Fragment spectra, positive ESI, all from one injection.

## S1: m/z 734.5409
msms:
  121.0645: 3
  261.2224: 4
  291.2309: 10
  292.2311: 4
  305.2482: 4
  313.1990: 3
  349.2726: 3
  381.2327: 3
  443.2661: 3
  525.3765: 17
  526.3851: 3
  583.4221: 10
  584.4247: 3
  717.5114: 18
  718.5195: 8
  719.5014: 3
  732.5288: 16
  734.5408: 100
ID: Mass differences fit NH3 to 717.5114. Formula candidates: C46H72NO6+ (89% of fragment height). Observed at 29.2 min.

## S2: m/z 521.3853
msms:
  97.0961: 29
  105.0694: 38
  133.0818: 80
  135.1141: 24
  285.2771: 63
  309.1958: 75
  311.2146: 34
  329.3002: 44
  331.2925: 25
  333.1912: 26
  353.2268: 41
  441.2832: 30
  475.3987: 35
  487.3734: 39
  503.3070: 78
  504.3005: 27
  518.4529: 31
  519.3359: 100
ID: No confident match or formula. Observed at 29.3 min.

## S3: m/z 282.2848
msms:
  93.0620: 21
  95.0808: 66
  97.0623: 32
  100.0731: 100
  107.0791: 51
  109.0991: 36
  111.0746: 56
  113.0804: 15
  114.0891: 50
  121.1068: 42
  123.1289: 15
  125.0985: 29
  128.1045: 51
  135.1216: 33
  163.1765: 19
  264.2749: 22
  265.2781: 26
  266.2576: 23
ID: Mass differences fit H2O to 264.2749. Observed at 29.4 min.

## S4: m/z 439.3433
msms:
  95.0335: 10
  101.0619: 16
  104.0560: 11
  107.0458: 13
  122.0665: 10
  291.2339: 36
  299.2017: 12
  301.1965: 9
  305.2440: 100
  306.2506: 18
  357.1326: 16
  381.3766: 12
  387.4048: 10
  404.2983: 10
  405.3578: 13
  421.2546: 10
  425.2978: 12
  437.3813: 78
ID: Mass differences fit H2S to 405.3578. Low-mass fragments fit 95.0335 C3H3N4+. Observed at 30.0 min.

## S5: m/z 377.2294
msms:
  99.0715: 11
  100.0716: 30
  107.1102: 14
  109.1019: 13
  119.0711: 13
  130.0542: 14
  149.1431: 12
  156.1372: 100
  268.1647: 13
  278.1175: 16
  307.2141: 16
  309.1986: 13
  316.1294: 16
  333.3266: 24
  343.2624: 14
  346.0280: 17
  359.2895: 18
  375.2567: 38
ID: Low-mass fragments fit 109.1019 C8H13+. Observed at 30.1 min.

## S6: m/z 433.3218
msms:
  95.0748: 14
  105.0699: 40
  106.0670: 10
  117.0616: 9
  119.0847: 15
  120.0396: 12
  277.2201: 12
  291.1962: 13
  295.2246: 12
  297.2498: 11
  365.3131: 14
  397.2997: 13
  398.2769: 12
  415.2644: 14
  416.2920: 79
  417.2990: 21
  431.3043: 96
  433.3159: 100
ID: Mass differences fit NH3 to 416.2920, 2 H2O to 397.2997. Formula candidates: C24H41N4O3+ (84% of fragment height). Observed at 30.4 min.

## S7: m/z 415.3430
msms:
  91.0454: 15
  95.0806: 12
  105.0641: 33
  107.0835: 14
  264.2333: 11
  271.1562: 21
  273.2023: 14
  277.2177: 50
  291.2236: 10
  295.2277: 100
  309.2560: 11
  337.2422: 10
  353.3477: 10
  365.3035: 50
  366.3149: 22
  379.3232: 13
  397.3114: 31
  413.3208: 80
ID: Mass differences fit 2 H2O to 379.3232. Low-mass fragments fit 105.0641 C3H9N2O2+. Observed at 30.6 min.

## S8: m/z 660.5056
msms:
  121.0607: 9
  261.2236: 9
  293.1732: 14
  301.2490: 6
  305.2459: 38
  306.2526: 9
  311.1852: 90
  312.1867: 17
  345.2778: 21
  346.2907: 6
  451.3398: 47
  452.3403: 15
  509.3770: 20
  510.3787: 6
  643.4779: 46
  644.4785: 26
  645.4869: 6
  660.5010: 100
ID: Ion formula probably C36H70NO9+. (p = 0.59). Observed at 30.7 min.
Assigned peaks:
  660.5010 = precursor
  644.4785 = C35H66NO9+ (loss of CH4)
  643.4779 = C36H67O9+ (loss of NH3)
  345.2778 = C23H37O2+
  311.1852 = C17H27O5+
  305.2459 = C20H33O2+
  293.1732 = C17H25O4+
  261.2236 = C18H29O+

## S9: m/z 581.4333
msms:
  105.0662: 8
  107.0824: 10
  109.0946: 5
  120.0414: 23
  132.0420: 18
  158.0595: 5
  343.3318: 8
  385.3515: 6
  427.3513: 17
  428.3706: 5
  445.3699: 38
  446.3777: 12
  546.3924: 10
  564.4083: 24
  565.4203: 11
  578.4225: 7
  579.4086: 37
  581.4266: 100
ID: Mass differences fit NH3 to 564.4083, H2O + NH3 to 546.3924. Formula candidates: C29H62N2O7P+ (85% of fragment height). Observed at 30.8 min.

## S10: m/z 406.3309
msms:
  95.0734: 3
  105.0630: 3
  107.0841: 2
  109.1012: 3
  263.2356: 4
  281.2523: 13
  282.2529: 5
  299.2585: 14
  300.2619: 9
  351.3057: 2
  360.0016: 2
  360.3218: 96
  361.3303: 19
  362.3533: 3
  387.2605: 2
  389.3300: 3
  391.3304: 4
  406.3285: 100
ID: Mass differences fit CH2O2 to 360.3218. Formula candidates: C20H44N3O5+ (65% of fragment height). Observed at 30.8 min.

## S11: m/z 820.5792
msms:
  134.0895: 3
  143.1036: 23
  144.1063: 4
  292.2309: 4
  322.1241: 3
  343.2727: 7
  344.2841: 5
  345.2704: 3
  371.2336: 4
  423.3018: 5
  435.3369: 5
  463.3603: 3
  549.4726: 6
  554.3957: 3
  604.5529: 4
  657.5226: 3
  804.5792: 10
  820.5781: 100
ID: Ion formula probably C43H82NO13+. (p = 0.55). Observed at 31.0 min.
Assigned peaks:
  820.5781 = precursor
  554.3957 = C27H56NO10+
  549.4726 = C31H65O7+
  463.3603 = C25H51O7+
  423.3018 = C32H39+
  371.2336 = C27H31O+
  344.2841 = C19H38NO4+
  322.1241 = C23H16NO+
  292.2309 = C18H30NO2+

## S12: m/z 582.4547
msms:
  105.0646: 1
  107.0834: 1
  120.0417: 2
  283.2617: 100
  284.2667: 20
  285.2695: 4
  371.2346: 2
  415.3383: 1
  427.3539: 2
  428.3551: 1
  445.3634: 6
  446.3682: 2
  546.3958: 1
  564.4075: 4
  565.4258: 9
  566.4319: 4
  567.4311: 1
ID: [M+NH4]+ of C30H60O9; probably CCCCCCCCCCCCCCCC(=O)OCCOCCOCCOCCOCCOCCOCCO or a near isomer. Class: Fatty Acyls. (p = 0.73). Observed at 31.3 min.
Assigned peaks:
  565.4258 = C30H61O9+ (loss of NH3)
  283.2617 = C18H35O2+
Candidates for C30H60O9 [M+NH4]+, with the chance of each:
  CCCCCCCCCCCCCCCC(=O)OCCOCCOCCOCCOCCOCCOCCO, p=0.73
  none of these, p=0.27

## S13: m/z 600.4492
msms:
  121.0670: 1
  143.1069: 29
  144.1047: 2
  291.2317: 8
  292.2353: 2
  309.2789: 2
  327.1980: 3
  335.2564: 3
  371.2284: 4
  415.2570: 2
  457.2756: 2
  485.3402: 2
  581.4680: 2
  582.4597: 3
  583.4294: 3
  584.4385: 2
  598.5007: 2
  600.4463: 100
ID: Ion formula probably C33H62NO8+. (p = 0.60). Observed at 31.7 min.
Assigned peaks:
  600.4463 = precursor
  457.2756 = C24H41O8+ (loss of C9H21N)
  335.2564 = C21H35O3+
  309.2789 = C20H37O2+
  291.2317 = C19H31O2+
  143.1069 = C8H15O2+

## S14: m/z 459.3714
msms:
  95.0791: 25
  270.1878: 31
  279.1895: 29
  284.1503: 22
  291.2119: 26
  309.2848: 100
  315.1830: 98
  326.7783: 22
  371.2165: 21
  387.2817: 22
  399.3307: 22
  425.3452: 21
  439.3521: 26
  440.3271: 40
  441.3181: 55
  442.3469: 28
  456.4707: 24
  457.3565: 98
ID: Mass differences fit NH3 to 442.3469. Observed at 31.7 min.

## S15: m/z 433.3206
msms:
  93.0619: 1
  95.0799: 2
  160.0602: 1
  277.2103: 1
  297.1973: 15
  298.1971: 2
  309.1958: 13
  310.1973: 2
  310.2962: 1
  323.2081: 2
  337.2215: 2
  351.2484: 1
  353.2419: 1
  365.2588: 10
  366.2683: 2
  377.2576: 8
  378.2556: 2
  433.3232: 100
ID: Mass differences fit C4H8 to 377.2576, C5H8 to 365.2588. Observed at 32.0 min.

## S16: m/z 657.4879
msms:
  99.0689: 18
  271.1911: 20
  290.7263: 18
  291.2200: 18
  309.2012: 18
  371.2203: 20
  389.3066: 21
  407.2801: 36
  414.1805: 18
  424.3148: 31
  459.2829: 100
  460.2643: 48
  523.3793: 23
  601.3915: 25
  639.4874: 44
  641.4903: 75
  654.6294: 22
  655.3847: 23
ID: Formula candidates: C37H70O7P+ (68% of fragment height). Observed at 32.7 min.

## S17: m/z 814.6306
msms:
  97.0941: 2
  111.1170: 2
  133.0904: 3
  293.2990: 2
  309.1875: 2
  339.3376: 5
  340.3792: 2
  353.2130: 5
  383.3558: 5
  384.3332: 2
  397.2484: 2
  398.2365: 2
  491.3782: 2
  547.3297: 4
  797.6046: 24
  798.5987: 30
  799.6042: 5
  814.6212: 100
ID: Mass differences fit NH3 to 797.6046. Low-mass fragments fit 111.1170 C8H15+. Observed at 32.8 min.

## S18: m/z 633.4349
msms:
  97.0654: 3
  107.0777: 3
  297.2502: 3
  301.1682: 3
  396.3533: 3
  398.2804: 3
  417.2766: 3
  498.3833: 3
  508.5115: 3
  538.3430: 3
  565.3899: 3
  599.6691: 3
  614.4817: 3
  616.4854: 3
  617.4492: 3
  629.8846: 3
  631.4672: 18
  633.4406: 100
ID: Ion formula probably C32H66KO9+. This ion alone may not settle the call. Observed at 33.0 min.

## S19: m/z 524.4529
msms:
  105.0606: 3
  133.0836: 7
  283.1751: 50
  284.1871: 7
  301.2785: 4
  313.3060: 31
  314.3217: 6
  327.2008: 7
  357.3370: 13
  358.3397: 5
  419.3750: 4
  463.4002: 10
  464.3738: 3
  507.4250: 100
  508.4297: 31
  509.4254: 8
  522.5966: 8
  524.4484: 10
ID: Tentatively CCCCCCCCCCCCCCCCOCCOCCOCCOCCOCCOCCO or a related isomer (C28H58O7, [M+NH4]+). Class: Organooxygen compounds. (p = 0.51). Observed at 33.1 min.
Assigned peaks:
  524.4484 = precursor
  507.4250 = C28H59O7+ (loss of NH3)
  463.4002 = C26H55O6+ (loss of C2H7NO)
  419.3750 = C24H51O5+ (loss of C4H11NO2)
  283.1751 = C12H27O7+
Candidates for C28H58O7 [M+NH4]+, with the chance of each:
  CCCCCCCCCCCCCCCCOCCOCCOCCOCCOCCOCCO, p=0.51
  none of these, p=0.49

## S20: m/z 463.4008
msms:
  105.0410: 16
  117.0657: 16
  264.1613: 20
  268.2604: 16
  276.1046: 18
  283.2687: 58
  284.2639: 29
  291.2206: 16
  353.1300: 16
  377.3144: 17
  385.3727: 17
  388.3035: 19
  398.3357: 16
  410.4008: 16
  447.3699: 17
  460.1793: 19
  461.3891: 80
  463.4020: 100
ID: Ion formula probably C26H55O6+. This ion alone may not settle the call. Much of the strong signal is not assigned to this ion. Observed at 33.2 min.

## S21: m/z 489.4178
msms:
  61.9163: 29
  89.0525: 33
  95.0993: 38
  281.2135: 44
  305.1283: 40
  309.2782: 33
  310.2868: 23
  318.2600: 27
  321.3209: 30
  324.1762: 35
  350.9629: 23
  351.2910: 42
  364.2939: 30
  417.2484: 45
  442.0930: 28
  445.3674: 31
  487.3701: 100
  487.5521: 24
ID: Ion formula probably C28H57O6+. This ion alone may not settle the call. Much of the strong signal is not assigned to this ion. Observed at 33.3 min.

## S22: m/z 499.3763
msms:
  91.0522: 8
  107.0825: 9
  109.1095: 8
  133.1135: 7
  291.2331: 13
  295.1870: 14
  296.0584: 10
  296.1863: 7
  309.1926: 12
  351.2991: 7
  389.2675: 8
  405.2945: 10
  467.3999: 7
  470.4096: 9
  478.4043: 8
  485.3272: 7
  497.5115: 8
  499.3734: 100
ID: Formula candidates: C27H51N2O6+ (57% of fragment height). Observed at 33.5 min.

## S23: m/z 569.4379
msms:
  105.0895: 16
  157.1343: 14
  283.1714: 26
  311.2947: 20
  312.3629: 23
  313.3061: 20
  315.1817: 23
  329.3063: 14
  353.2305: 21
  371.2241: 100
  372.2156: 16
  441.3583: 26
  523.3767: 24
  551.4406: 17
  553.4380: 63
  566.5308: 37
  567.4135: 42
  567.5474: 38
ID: Low-mass fragments fit 105.0895 C5H13O2+. Observed at 33.6 min.

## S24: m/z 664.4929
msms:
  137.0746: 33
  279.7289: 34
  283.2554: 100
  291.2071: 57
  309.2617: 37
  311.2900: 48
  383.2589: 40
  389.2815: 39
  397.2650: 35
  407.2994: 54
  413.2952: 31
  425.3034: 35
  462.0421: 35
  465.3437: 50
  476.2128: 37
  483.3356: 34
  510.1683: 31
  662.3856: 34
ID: Formula candidates: C35H71NO8P+ (73% of fragment height). Observed at 33.7 min.

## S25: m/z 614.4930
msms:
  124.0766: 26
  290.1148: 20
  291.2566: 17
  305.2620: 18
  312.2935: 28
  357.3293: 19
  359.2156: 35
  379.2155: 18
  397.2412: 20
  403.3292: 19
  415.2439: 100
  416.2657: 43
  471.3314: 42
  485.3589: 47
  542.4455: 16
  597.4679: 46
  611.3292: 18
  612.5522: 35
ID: Mass differences fit NH3 to 597.4679. Formula candidates: C37H64N3O4+ (73% of fragment height). Observed at 33.7 min.

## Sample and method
Organisms in the study include: Salinispora, Pseudomonas stutzeri, Pseudomonas plecoglossicida, Bacillus velezensis
Acquired on: micrOTOF-Q II
Preparation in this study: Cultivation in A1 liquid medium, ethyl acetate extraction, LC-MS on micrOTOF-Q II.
Extract: ethyl acetate
Medium: A1 liquid medium
Material: culture extract
Project: Dataset Creation from GNPS Molcular Networking - LOTE03
